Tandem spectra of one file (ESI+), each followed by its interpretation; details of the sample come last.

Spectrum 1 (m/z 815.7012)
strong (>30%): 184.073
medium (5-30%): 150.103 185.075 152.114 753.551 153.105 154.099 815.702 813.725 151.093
Ion C47H96N2O6P+, likely [M+H]+ of C47H95N2O6P; structure open. (p = 0.93). tR 668 s.
Fragment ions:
  815.702 C47H96N2O6P+ (precursor)
  150.103 C10H14O+•

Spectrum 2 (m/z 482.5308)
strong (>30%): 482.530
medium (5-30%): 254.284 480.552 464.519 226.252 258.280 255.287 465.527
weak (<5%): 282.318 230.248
Ion C32H68NO+, likely [M+H]+ of C32H67NO; structure open. (p = 0.83). tR 693 s.
Candidates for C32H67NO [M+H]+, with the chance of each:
  N-hexadecylhexadecan-1-amine oxide, CCCCCCCCCCCCCCCC[NH+]([O-])CCCCCCCCCCCCCCCC, p=0.26
  CCCCCCCCCCCCCCCCCC[NH+]([O-])CCCCCCCCCCCCCC (in silico), p=0.05
  other, p=0.69
Fragment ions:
  482.530 C32H68NO+ (precursor)
  464.519 C32H66N+ (H2O lost)
  258.280 C16H36NO+
  254.284 C17H36N+
  230.248 C14H32NO+
  226.252 C15H32N+

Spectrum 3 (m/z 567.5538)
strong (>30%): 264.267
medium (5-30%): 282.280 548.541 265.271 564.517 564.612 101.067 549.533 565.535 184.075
Tentative composition C36H72NO3+. What was isolated is the M+1 isotope of that ion. tR 741 s.

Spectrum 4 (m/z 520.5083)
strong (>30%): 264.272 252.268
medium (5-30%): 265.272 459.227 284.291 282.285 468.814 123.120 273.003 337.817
Tentative composition C34H66NO2+. Much of the strong signal is not assigned to this ion. tR 799 s.

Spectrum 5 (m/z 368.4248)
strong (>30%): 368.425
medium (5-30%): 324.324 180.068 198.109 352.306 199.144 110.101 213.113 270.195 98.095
Tentative composition C25H54N+. tR 781 s.

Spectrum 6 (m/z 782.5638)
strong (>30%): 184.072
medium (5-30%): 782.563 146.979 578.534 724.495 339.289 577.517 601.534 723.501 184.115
Tentative composition C44H81NO8P+. This scan alone may not settle the call. tR 705 s.

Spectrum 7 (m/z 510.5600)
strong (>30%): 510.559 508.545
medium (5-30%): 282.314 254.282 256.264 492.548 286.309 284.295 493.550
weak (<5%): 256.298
The ion is C34H72NO+. tR 674 s.

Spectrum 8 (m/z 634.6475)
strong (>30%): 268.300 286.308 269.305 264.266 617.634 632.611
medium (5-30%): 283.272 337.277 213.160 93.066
Tentative composition C42H84NO2+. This scan alone may not settle the call. tR 677 s.

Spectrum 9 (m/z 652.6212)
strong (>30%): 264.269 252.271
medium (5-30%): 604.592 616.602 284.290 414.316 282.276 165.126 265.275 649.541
Probably Cer 41:1;O3, C41H81NO4, as [M+H]+. tR 749 s.

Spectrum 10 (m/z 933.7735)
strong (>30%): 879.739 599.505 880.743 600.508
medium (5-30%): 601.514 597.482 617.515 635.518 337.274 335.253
Tentative composition C57H105O9+. tR 709 s.
Fragment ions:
  879.739 C57H99O6+ (3 H2O lost)
  617.515 C39H69O5+
  601.514 C39H69O4+
  600.508 C39H68O4+•
  599.505 C39H67O4+
  337.274 C21H37O3+

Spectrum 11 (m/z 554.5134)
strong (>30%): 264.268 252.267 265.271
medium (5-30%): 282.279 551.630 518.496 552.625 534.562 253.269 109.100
Probably Cer 34:1;O3, C34H67NO4, as [M+H]+. (p = 0.74). tR 729 s.
Fragment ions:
  518.496 C34H64NO2+ (2 H2O lost)
  282.279 C18H36NO+
  264.268 C18H34N+
  252.267 C17H34N+
  109.100 C8H13+

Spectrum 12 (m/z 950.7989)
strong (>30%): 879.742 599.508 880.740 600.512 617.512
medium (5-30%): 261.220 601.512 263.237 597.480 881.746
Tentative composition C57H108NO9+. (p = 0.74). tR 715 s.
Fragment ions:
  880.740 C56H98NO6+ (CH10O3 lost)
  879.742 C57H99O6+ (H9NO3 lost)
  617.512 C39H69O5+
  600.512 C39H68O4+•
  263.237 C18H31O+
  261.220 C18H29O+

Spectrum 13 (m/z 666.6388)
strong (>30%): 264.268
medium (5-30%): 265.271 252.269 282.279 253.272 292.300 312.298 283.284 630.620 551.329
Ion C42H84NO4+, likely [M+H]+ of C42H83NO4; structure open. (p = 0.98). tR 688 s.
Fragment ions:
  630.620 C42H80NO2+ (2 H2O lost)
  292.300 C20H38N+
  282.279 C18H36NO+
  264.268 C18H34N+
  252.269 C17H34N+

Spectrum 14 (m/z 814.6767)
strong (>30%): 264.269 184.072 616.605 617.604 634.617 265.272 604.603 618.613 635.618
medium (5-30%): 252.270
No confident formula. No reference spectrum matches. tR 739 s.

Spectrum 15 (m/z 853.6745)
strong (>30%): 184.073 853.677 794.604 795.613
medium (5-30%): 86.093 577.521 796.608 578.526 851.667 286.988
Tentative composition C49H94N2O7P+. This scan alone may not settle the call. (p = 0.72). tR 792 s.
Fragment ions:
  853.677 C49H94N2O7P+ (precursor)
  796.608 C45H85N2O7P+•
  795.613 C46H86NO7P+•
  794.604 C46H85NO7P+ (C3H9N lost)
  578.526 C33H73NO4P+

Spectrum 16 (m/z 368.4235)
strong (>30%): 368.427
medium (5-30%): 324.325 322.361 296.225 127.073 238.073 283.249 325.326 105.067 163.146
Tentative composition C25H54N+. This scan alone may not settle the call. Much of the strong signal is not assigned to this ion. tR 750 s.

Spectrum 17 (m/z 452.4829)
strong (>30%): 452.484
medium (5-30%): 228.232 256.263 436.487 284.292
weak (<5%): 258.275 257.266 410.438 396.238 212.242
Tentative composition C30H62NO+. tR 715 s.

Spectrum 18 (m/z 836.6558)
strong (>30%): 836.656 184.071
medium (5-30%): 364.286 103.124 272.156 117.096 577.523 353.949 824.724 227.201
Tentative composition C49H91NO7P+. This scan alone may not settle the call. tR 726 s.

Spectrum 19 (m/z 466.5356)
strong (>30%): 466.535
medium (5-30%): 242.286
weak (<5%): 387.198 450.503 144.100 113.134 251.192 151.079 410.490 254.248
Tentative composition C32H68N+. tR 726 s.

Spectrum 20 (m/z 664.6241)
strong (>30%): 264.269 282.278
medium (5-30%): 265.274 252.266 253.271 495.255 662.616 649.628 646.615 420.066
Probably Cer 42:2;O3, C42H81NO4, as [M+H]+. (p = 0.74). tR 727 s.
Fragment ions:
  646.615 C42H80NO3+ (H2O lost)
  282.278 C18H36NO+
  264.269 C18H34N+

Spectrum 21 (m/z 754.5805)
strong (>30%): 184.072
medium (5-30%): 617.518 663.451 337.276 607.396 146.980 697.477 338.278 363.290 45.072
No confident formula. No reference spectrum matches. tR 680 s.

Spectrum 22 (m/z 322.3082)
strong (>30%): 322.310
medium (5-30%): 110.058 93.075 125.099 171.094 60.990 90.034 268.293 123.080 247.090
By mass alone: 90.034 C6H4N+. No confident formula. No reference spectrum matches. tR 673 s.

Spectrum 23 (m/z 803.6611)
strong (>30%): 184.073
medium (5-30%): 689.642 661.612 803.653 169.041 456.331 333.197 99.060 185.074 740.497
Tentatively the lipid SM 40:1;O3 (C45H91N2O7P, [M+H]+). (p = 0.56). tR 767 s.

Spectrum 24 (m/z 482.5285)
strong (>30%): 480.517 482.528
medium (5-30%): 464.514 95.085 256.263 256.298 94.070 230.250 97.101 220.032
Tentative composition C32H68NO+. This scan alone may not settle the call. tR 794 s.

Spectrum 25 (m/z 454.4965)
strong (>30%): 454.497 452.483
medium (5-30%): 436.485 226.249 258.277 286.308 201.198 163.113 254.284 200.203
Tentative composition C30H64NO+. This scan alone may not settle the call. tR 737 s.

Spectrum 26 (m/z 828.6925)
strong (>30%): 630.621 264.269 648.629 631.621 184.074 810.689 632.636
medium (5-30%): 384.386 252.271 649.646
Losses from the precursor: C6H12O6 to 648.629. No confident formula. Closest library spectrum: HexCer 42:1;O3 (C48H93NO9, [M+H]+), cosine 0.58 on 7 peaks; too weak to name it. tR 723 s.

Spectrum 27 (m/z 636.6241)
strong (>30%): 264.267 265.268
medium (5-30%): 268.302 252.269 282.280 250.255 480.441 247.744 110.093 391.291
The ion is C41H82NO3+. This scan alone may not settle the call. tR 774 s.

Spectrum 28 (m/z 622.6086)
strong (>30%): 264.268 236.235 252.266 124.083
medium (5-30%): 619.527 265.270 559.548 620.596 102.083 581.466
The ion is C40H80NO3+. This scan alone may not settle the call. Much of the strong signal is not assigned to this ion. tR 777 s.

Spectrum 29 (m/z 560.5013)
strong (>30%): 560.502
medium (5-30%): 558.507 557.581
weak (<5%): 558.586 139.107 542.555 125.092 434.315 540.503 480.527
Tentative composition C34H67NNaO3+. This ion alone may not settle the call. tR 782 s.

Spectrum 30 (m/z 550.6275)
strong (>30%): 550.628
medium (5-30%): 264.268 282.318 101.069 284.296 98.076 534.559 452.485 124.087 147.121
Tentative composition C38H80N+. tR 723 s.

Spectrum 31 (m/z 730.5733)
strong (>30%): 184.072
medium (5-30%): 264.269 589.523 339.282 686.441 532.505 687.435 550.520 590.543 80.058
Tentative composition C41H81NO7P+. Likely class: Glycerophospholipids. (p = 0.81). tR 685 s.
Fragment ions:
  550.520 C35H68NO3+
  532.505 C35H66NO2+
  264.269 C18H34N+

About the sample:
Source given for the study: Pseudomonas aeruginosa group
Mass spectrometer: maXis
Study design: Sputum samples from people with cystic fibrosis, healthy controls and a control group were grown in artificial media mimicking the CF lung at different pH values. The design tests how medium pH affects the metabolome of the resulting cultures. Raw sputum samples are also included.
Run details: material: sputum culture in artificial CF medium; health: cystic fibrosis; setting: pH 8.5
Dataset: WinCF pH Experiments
Repository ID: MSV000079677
